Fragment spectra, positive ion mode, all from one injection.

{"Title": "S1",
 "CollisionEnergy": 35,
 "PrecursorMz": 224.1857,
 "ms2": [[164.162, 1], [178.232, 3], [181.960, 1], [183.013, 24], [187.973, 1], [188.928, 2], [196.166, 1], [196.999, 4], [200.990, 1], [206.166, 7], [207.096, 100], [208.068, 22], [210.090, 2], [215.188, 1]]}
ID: Likely siloxane background ion. A better scan would help confirm this. Eluted at 25.3 min.

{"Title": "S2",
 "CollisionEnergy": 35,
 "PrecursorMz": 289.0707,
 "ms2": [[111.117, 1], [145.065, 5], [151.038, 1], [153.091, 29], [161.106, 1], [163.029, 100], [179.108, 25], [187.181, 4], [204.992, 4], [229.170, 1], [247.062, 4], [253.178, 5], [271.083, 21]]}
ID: The ion is C15H13O6+. A better scan would help confirm this. Some main peaks are unassigned, so the spectrum may be mixed. Eluted at 26.6 min.

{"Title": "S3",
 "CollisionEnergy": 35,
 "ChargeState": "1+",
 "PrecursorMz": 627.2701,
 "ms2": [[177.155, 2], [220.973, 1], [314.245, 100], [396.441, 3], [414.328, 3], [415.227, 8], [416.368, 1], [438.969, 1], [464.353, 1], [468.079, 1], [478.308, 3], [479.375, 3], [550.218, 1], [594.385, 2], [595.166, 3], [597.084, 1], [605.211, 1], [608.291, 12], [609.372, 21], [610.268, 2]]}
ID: Ion formula probably C36H39N2O8+. Another ion of the same compound would help confirm this. Eluted at 26.2 min.

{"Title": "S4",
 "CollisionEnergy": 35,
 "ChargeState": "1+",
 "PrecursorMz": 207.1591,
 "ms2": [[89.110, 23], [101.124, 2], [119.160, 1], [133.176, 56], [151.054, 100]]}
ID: Ion formula probably C10H23O4+. A better scan would help confirm this. Some main peaks are unassigned, so the spectrum may be mixed. Eluted at 25.1 min.

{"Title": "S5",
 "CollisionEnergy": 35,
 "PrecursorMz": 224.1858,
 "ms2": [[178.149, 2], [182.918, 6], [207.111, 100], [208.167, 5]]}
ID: Ion formula probably C10H26NO4+. Another ion of the same compound would help confirm this. Some main peaks are unassigned, so the spectrum may be mixed. Eluted at 25.2 min.

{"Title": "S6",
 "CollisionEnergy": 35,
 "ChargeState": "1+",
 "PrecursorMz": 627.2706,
 "ms2": [[177.135, 3], [195.120, 1], [276.222, 1], [314.210, 100, "C20H28NO2+"], [381.203, 1], [382.375, 2], [383.351, 1], [395.122, 1], [413.204, 6], [414.378, 7], [415.358, 4], [416.385, 1], [451.686, 1], [489.960, 2], [506.652, 1], [546.309, 1], [560.866, 1], [594.177, 4], [595.360, 3], [598.083, 1], [608.173, 11], [608.802, 1], [609.415, 14]]}
ID: Tentatively feruloyltyramine, COc1cc(C=CC(=O)NCCc2ccc(O)cc2)ccc1O or a related isomer (C18H19NO4, [2M+H]+). Another ion of the same compound would help confirm this. Eluted at 26.2 min.

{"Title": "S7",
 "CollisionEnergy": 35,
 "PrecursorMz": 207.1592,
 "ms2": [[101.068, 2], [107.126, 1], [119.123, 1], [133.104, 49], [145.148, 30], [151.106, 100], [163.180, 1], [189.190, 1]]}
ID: Ion formula probably C10H23O4+. A better scan would help confirm this. Some main peaks are unassigned, so the spectrum may be mixed. Eluted at 25.1 min.

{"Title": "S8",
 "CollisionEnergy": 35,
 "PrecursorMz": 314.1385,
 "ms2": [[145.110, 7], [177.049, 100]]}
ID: Ion formula probably C18H20NO4+. A better scan would help confirm this. Some main peaks are unassigned, so the spectrum may be mixed. Eluted at 26.3 min.

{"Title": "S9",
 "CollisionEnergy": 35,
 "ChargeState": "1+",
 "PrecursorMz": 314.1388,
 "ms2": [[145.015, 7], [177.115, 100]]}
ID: [M+H]+ of C18H19NO4; probably feruloyltyramine, COc1cc(C=CC(=O)NCCc2ccc(O)cc2)ccc1O or a near isomer. A better scan would help confirm this. Eluted at 26.3 min.
Possible structures for C18H19NO4 [M+H]+ (probability): feruloyltyramine, COc1cc(C=CC(=O)NCCc2ccc(O)cc2)ccc1O (16%); COc1ccc(C=CC(=O)NCCc2ccc(O)cc2)cc1O (4%); none of these (80%)

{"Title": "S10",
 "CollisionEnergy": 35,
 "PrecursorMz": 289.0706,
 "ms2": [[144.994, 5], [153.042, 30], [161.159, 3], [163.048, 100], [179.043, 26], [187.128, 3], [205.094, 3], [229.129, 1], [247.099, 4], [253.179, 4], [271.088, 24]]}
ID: Ion formula probably C15H13O6+. A better scan would help confirm this. Some main peaks are unassigned, so the spectrum may be mixed. Eluted at 26.1 min.

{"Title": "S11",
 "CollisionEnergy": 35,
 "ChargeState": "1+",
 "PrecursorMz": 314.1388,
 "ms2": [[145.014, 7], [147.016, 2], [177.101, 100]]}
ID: Ion formula probably C18H20NO4+. A better scan would help confirm this. Eluted at 26.1 min.

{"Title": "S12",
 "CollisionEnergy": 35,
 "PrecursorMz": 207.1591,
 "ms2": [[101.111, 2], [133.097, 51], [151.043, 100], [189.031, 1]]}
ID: Ion formula probably C10H23O4+. A better scan would help confirm this. Some main peaks are unassigned, so the spectrum may be mixed. Eluted at 25.0 min.

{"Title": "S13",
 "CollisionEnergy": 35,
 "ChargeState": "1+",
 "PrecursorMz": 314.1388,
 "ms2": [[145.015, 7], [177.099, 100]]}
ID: Ion formula probably C18H20NO4+. A better scan would help confirm this. Eluted at 26.2 min.

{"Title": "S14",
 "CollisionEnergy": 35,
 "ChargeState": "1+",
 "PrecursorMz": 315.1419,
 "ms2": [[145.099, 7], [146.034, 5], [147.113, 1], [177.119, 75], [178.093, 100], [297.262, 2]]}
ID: Ion formula probably C18H20NO4+. What was isolated is the M+1 isotope of that ion. Eluted at 26.3 min.

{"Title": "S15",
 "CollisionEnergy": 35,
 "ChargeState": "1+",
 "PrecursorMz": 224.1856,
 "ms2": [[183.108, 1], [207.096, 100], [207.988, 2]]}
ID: Ion formula probably C10H26NO4+. Another ion of the same compound would help confirm this. Some main peaks are unassigned, so the spectrum may be mixed. Eluted at 25.1 min.

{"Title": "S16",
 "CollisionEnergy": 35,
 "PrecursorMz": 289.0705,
 "ms2": [[111.116, 1], [123.062, 1], [135.110, 1], [137.163, 1], [145.018, 5], [151.141, 1], [153.032, 30], [161.132, 2], [163.054, 100, "C13H7+ (C2H6O6 lost)"], [179.021, 25], [187.017, 4], [205.034, 3], [247.065, 5], [253.124, 6], [271.040, 21]]}
ID: The ion is C15H13O6+. A better scan would help confirm this. Eluted at 26.1 min.

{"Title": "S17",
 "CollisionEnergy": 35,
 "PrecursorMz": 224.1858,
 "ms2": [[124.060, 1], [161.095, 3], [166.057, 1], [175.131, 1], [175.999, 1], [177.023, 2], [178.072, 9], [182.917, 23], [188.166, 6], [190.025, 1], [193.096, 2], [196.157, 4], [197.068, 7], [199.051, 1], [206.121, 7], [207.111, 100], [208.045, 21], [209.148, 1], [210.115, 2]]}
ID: Ion formula probably C10H26NO4+. Another ion of the same compound would help confirm this. Some main peaks are unassigned, so the spectrum may be mixed. Eluted at 25.3 min.

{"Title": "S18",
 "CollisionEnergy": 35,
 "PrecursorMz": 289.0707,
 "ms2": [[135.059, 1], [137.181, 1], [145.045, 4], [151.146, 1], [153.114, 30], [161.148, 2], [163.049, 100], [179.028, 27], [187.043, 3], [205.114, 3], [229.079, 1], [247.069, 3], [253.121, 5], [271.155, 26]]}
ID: Ion formula probably C15H13O6+. A better scan would help confirm this. Some main peaks are unassigned, so the spectrum may be mixed. Eluted at 26.2 min.

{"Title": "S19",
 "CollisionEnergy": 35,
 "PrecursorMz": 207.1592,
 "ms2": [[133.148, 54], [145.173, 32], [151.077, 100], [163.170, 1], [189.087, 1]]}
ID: Ion formula probably C10H23O4+. A better scan would help confirm this. Some main peaks are unassigned, so the spectrum may be mixed. Eluted at 25.1 min.

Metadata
Organisms in the study include: Solanum lycopersicum, Solanum peruvianum, Solanum pennellii, Solanum galapagense
Mass spectrometer: LTQ-FT (Thermo Fisher Scientific)
Sample metadata: organism: Solanum galapagense; tissue: fruit; cultivar: LA1408
Title: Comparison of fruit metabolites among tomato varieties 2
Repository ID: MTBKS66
